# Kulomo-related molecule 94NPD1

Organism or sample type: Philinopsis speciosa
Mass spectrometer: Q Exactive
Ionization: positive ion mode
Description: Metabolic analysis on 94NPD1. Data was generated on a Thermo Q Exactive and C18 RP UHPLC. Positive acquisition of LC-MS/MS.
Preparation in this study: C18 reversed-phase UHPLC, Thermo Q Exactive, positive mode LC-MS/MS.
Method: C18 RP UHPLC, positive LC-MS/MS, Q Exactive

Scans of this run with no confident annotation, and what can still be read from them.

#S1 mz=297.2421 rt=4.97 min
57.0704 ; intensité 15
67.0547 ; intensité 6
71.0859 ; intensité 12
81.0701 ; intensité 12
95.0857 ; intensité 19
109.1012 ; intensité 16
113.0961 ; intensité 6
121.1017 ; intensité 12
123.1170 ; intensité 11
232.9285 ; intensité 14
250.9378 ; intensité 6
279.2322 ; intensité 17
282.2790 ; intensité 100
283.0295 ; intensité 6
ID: Composition C18H33O3+; not identified further. Much of the strong signal is not assigned to this ion.

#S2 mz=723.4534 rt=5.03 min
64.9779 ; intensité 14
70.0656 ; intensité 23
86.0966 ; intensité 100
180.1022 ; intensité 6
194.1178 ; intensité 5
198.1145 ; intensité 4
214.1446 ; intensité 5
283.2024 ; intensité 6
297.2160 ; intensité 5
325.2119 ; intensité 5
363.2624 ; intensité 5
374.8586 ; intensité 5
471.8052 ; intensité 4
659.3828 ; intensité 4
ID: Fragments with one fitting formula: 86.0966 C5H12N+, 70.0656 C4H8N+. Often a marker: 86.0966 (leucine or isoleucine immonium), 70.0656 (proline immonium); isomers are possible.

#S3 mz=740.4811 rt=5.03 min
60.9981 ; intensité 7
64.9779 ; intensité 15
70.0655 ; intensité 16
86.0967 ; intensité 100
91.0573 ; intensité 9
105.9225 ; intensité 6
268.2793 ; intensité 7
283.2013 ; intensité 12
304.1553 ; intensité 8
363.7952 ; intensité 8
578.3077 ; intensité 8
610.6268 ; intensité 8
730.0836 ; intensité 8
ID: Fragments with one fitting formula: 86.0967 C5H12N+, 70.0655 C4H8N+. Often a marker: 86.0967 (leucine or isoleucine immonium), 70.0655 (proline immonium); isomers are possible.
